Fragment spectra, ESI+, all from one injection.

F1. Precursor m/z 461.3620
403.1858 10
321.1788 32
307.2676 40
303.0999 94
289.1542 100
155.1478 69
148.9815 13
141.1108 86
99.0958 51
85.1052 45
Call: Ion formula probably C29H49O4+. This ion alone may not settle the call. Much of the strong signal is not assigned to this ion. Eluted at 1858 s.

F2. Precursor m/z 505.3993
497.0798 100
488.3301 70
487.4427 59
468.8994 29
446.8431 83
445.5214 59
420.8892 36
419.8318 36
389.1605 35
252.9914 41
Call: Ion formula probably C30H53N2O4+. A better scan would help confirm this. Much of the strong signal is not assigned to this ion. Eluted at 1867 s.

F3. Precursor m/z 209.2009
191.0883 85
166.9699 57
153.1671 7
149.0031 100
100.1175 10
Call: Ion formula probably C13H25N2+. A better scan would help confirm this. Much of the strong signal is not assigned to this ion. Eluted at 1878 s.

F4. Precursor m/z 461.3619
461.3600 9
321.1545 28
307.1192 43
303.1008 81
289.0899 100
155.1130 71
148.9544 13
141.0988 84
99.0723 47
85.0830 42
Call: Ion formula probably C29H49O4+. This ion alone may not settle the call. Much of the strong signal is not assigned to this ion. Eluted at 1879 s.

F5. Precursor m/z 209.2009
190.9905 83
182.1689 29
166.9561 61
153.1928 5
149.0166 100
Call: Ion formula probably C13H25N2+. A better scan would help confirm this. Much of the strong signal is not assigned to this ion. Eluted at 1888 s.

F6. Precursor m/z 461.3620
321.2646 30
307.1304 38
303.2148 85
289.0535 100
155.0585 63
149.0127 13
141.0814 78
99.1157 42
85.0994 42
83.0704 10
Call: Ion formula probably C29H49O4+. This ion alone may not settle the call. Much of the strong signal is not assigned to this ion. Eluted at 1889 s.

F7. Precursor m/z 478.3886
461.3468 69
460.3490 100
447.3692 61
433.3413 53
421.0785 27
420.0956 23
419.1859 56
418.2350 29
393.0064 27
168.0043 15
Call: Ion formula probably C29H52NO4+. Eluted at 1893 s.

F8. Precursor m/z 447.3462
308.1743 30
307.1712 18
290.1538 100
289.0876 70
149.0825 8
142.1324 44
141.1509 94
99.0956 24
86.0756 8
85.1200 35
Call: Ion formula probably C28H47O4+. A better scan would help confirm this. Much of the strong signal is not assigned to this ion. Eluted at 1895 s.

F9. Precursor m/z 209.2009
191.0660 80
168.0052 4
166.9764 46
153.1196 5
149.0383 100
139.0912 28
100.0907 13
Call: Ion formula probably C13H25N2+. A better scan would help confirm this. Much of the strong signal is not assigned to this ion. Eluted at 1898 s.

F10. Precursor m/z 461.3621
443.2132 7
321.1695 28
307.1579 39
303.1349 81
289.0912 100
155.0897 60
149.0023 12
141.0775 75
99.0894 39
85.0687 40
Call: Ion formula probably C29H49O4+. This ion alone may not settle the call. Much of the strong signal is not assigned to this ion. Eluted at 1900 s.

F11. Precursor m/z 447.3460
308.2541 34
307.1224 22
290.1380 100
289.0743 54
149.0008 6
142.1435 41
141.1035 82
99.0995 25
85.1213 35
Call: Ion formula probably C28H47O4+. A better scan would help confirm this. Much of the strong signal is not assigned to this ion. Eluted at 1905 s.

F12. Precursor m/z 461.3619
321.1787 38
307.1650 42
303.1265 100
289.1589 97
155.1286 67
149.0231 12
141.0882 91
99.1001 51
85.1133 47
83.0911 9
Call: Ion formula probably C29H49O4+. This ion alone may not settle the call. Much of the strong signal is not assigned to this ion. Eluted at 1910 s.

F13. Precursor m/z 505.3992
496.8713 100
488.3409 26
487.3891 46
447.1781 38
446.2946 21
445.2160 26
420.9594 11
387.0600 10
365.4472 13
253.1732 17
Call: Ion formula probably C30H53N2O4+. A better scan would help confirm this. Much of the strong signal is not assigned to this ion. Eluted at 1919 s.

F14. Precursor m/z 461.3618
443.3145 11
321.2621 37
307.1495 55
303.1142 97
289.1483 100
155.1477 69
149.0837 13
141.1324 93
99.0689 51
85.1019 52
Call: Ion formula probably C29H49O4+. This ion alone may not settle the call. Much of the strong signal is not assigned to this ion. Eluted at 1920 s.

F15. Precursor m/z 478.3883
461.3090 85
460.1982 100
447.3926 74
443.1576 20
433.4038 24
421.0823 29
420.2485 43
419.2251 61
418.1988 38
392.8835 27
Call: Ion formula probably C29H52NO4+. Much of the strong signal is not assigned to this ion. Eluted at 1924 s.

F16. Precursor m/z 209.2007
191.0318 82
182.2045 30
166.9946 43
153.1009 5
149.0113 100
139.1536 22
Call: Ion formula probably C13H25N2+. A better scan would help confirm this. Much of the strong signal is not assigned to this ion. Eluted at 1930 s.

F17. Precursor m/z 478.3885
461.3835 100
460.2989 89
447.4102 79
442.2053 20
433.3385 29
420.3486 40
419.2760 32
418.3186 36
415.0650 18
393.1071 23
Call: Ion formula probably C29H52NO4+. Eluted at 1934 s.

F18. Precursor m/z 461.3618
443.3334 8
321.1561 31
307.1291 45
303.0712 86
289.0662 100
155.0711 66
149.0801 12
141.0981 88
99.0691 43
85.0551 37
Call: Ion formula probably C29H49O4+. This ion alone may not settle the call. Much of the strong signal is not assigned to this ion. Eluted at 1941 s.

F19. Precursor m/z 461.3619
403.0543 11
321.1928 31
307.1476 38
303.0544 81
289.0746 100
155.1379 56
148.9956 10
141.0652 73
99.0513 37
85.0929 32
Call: Ion formula probably C29H49O4+. This ion alone may not settle the call. Much of the strong signal is not assigned to this ion. Eluted at 1951 s.

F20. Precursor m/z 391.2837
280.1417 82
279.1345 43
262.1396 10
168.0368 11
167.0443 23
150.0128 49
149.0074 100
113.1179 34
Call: Ion formula probably C24H39O4+. A better scan would help confirm this. Much of the strong signal is not assigned to this ion. Eluted at 1958 s.

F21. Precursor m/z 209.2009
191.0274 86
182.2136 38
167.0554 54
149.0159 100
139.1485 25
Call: Likely siloxane background ion. A better scan would help confirm this. Confidence 0.82. Eluted at 1961 s.

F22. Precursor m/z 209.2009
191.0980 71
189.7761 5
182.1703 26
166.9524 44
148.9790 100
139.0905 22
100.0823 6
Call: Composition C13H25N2+; not identified further. A better scan would help confirm this. Much of the strong signal is not assigned to this ion. Eluted at 1971 s.

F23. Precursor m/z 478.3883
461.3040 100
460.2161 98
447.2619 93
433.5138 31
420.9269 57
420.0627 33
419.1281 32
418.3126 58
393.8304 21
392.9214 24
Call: Ion formula probably C29H52NO4+. Much of the strong signal is not assigned to this ion. Eluted at 1976 s.

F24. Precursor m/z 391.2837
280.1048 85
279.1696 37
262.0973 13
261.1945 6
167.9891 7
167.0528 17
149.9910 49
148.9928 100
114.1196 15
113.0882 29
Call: Ion formula probably C24H39O4+. A better scan would help confirm this. Much of the strong signal is not assigned to this ion. Eluted at 1978 s.

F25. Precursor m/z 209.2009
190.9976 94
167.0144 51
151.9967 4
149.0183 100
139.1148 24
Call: Composition C13H25N2+; not identified further. A better scan would help confirm this. Much of the strong signal is not assigned to this ion. Eluted at 1981 s.

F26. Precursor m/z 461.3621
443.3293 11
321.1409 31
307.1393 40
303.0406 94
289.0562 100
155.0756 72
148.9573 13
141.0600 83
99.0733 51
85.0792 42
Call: Ion formula probably C29H49O4+. This ion alone may not settle the call. Much of the strong signal is not assigned to this ion. Eluted at 1983 s.

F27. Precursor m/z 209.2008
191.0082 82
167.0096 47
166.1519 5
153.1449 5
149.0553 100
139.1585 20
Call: Likely siloxane background ion. A better scan would help confirm this. Confidence 0.93. Eluted at 1992 s.

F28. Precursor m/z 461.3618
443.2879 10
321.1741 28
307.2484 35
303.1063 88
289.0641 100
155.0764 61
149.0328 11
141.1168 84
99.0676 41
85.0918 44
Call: Ion formula probably C29H49O4+. This ion alone may not settle the call. Much of the strong signal is not assigned to this ion. Eluted at 1993 s.

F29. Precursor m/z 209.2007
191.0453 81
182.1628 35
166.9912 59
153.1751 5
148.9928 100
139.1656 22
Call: Likely siloxane background ion. A better scan would help confirm this. Confidence 0.93. Eluted at 2002 s.

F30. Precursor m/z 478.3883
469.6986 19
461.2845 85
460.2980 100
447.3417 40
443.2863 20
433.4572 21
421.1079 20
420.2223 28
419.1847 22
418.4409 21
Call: Ion formula probably C29H52NO4+. Much of the strong signal is not assigned to this ion. Eluted at 2007 s.

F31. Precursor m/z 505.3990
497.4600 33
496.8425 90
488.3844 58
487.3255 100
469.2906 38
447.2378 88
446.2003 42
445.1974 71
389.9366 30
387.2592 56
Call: Ion formula probably C30H53N2O4+. A better scan would help confirm this. Much of the strong signal is not assigned to this ion. Eluted at 2012 s.

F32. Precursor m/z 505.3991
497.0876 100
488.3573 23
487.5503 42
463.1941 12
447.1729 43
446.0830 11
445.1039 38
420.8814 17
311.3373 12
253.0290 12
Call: Ion formula probably C30H53N2O4+. A better scan would help confirm this. Much of the strong signal is not assigned to this ion. Eluted at 2022 s.

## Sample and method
MS platform: LTQ Velos ETD
This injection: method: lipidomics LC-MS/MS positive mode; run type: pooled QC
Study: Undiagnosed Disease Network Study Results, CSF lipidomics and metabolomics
